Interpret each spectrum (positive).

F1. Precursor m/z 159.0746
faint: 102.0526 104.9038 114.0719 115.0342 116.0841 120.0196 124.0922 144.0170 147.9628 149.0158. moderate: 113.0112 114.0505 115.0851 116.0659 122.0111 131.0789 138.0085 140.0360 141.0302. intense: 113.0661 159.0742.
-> Neutral losses: CO to 131.0789, CO2 to 115.0851. By mass alone: 115.0851 C5H11N2O+. Observed at 15 s.

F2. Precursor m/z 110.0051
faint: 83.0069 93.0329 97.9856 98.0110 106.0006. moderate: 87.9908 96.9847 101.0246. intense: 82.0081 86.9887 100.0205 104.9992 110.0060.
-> Ion formula probably C5H4NS+. This ion alone may not settle the call. Much of the strong signal is not assigned to this ion. Observed at 12 s.

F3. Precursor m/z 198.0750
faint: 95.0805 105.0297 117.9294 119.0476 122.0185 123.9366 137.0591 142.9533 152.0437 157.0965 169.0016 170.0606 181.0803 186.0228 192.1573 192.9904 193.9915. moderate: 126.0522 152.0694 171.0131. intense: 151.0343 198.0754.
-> Ion formula C9H12NO4+; adduct and structure open. A better scan would help confirm this. Observed at 29 s.

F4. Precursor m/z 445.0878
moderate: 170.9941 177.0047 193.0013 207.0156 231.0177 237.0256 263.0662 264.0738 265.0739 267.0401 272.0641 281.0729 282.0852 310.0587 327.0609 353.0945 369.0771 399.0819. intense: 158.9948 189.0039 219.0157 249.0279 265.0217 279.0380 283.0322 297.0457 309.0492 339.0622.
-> Reads as metal adduct ion. Observed at 13 s.

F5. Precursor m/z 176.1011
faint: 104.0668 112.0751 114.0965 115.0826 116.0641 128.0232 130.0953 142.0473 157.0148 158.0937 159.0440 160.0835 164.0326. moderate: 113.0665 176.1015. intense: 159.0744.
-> Tentatively Citrulline, NC(=O)NCCCC(N)C(=O)O (C6H13N3O3, [M+H]+). A better scan would help confirm this. Observed at 15 s.
Fragment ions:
  m/z 159.0744 C6H11N2O3+ (loss of NH3)
  m/z 176.1015 precursor
Chance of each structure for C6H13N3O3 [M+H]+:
  Citrulline, NC(=O)NCCCC(N)C(=O)O 0.65
  something else 0.35

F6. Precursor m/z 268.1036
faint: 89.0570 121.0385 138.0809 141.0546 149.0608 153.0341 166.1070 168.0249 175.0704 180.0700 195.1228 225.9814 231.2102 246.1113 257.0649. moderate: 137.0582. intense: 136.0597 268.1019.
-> Likely formula C10H13N5O4 ([M+H]+, ion C10H14N5O4+). Observed at 24 s.
Chance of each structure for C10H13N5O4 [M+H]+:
  Adenosine, Nc1ncnc2c1ncn2C1OC(CO)C(O)C1O 0.13
  2-(hydroxymethyl)-5-(2-imino-1H-purin-9-yl)oxolane-3,4-diol, N=c1nc2c(c[nH]1)ncn2C1OC(CO)C(O)C1O 0.03
  something else 0.84

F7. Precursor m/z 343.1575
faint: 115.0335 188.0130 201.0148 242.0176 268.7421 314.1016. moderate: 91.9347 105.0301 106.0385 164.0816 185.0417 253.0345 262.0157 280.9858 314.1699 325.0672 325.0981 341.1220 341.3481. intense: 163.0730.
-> Tentatively Di(propylene glycol) dibenzoate, CC(COCC(C)OC(=O)c1ccccc1)OC(=O)c1ccccc1 (C20H22O5, [M+H]+). Class: Benzene and substituted derivatives. A better scan would help confirm this. Observed at 60 s.
Fragment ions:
  m/z 163.0730 C10H11O2+
  m/z 185.0417 C8H9O5+
Chance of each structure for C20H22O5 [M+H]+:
  Di(propylene glycol) dibenzoate, CC(COCC(C)OC(=O)c1ccccc1)OC(=O)c1ccccc1 0.57
  2-(2-benzoyloxypropoxy)propyl benzoate, CC(COC(=O)c1ccccc1)OCC(C)OC(=O)c1ccccc1 0.10
  3-(3-benzoyloxypropoxy)propyl benzoate, O=C(OCCCOCCCOC(=O)c1ccccc1)c1ccccc1 0.09
  2-(1-benzoyloxypropan-2-yloxy)propyl benzoate, CC(COC(=O)c1ccccc1)OC(C)COC(=O)c1ccccc1 0.08
  something else 0.16

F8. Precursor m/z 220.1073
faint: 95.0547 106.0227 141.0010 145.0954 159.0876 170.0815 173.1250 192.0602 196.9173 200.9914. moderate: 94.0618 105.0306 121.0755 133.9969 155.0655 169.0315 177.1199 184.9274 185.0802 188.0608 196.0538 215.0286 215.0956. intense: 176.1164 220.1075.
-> Neutral losses: CO2 to 176.1164. Candidate ion formulas, none certain: C11H14N3O2+ 0.16. Observed at 39 s.

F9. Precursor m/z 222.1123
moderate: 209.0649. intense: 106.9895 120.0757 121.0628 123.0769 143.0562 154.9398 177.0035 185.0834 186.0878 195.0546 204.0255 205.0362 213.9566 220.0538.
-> Ion formula C12H16NO3+; adduct and structure open. A better scan would help confirm this. Observed at 58 s.

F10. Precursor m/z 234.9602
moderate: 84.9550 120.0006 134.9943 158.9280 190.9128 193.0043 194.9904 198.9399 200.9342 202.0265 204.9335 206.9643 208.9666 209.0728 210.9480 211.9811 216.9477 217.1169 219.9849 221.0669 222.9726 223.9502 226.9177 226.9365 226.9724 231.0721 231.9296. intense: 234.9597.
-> Ion formula probably C7H8BrO4+. A better scan would help confirm this. Observed at 12 s.

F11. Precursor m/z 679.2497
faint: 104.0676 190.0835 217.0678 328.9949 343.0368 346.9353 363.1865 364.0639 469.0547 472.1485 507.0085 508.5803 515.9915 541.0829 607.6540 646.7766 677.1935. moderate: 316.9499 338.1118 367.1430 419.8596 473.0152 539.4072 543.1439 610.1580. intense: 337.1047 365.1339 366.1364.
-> Candidate ion formulas, none certain: C33H44O13P+ 0.08. Observed at 26 s.

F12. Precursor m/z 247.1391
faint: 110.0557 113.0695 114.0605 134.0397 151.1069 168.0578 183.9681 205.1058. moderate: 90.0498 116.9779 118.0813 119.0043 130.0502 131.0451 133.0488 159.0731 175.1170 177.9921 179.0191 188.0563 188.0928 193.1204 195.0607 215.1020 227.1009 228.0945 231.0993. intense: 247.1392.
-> Ion formula probably C9H19N4O4+. A better scan would help confirm this. Observed at 20 s.

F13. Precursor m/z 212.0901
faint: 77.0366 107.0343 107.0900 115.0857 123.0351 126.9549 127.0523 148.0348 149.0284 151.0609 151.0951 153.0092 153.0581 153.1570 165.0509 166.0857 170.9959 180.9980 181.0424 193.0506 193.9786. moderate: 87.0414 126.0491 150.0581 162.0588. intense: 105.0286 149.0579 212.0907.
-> Likely formula C10H10O4 ([M+NH4]+, ion C10H14NO4+). Observed at 29 s.
Fragment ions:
  m/z 77.0366 C6H5+
  m/z 149.0579 C9H9O2+ (loss of CH5NO2)
  m/z 212.0907 precursor
Chance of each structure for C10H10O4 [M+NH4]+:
  2-formyloxyethyl benzoate, O=COCCOC(=O)c1ccccc1 (in silico) 0.19
  something else 0.81

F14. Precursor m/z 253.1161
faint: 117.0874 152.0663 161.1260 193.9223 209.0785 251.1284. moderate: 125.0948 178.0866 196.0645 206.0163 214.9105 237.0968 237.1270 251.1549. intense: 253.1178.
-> Ion formula probably C12H17N2O4+. A better scan would help confirm this. Observed at 50 s.

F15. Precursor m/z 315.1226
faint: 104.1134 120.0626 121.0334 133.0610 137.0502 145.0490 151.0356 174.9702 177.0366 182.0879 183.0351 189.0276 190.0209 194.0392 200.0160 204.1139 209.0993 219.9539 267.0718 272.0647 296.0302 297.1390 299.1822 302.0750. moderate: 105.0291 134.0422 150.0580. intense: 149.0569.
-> Ion formula probably C18H19O5+. A better scan would help confirm this. Much of the strong signal is not assigned to this ion. Observed at 17 s.

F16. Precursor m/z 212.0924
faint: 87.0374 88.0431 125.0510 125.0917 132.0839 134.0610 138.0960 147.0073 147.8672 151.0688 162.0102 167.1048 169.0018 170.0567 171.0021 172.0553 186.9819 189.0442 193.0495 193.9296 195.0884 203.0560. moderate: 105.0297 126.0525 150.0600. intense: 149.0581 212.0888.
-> Likely formula C10H10O4 ([M+NH4]+, ion C10H14NO4+). Observed at 27 s.
Fragment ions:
  m/z 149.0581 C9H9O2+ (loss of CH5NO2)
  m/z 212.0888 precursor
Chance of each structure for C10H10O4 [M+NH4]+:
  2-formyloxyethyl benzoate, O=COCCOC(=O)c1ccccc1 (in silico) 0.19
  something else 0.81

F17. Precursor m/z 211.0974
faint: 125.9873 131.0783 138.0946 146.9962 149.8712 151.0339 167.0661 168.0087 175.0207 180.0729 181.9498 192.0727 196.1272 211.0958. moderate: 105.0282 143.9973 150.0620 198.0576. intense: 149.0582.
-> Likely 2-(2-Hydroxyethoxy)ethyl benzoate, O=C(OCCOCCO)c1ccccc1 (C11H14O4, [M+H]+). A better scan would help confirm this. Observed at 46 s.
Fragment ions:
  m/z 149.0582 C9H9O2+ (*CCOC(=O)c1ccccc1)
  m/z 211.0958 precursor
Chance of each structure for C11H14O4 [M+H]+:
  2-(2-Hydroxyethoxy)ethyl benzoate, O=C(OCCOCCO)c1ccccc1 0.77
  something else 0.23

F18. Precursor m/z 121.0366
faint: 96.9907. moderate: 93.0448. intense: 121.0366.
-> Ion formula probably C4H6N2NaO+. This ion alone may not settle the call. Observed at 21 s.

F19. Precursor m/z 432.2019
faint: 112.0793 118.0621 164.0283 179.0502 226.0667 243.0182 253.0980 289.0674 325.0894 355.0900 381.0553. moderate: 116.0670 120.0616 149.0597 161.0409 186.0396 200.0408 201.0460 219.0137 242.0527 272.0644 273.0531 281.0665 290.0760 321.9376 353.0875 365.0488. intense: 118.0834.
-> Ion formula probably C23H30NO7+. A better scan would help confirm this. Observed at 17 s.

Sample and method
Sample origin: Homo sapiens
Instrument: maXis
Clinical group: healthy
Material: skin
Project: DrugMetabolism
Keywords: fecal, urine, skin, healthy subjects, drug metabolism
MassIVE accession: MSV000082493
